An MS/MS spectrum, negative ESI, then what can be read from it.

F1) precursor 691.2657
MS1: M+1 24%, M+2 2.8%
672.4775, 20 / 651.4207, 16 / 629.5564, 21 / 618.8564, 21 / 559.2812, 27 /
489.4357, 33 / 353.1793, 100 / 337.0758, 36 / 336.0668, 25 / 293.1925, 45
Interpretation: Candidate ion formulas, none certain: C32H43N4O11S- (score 0.09, explains 49%). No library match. tR 1691 s. Energy setting: 35.

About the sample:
Listed for the study as a whole: Petroselinum crispum, blank sample
MS platform: LTQ-FT (Thermo Fisher Scientific)
Sample metadata: cultivar: Paramount; organism: Petroselinum crispum; treatment: cultivation shelf grown, 34S labeled; tissue: shoot
Study: LC-MS analysis of parsley
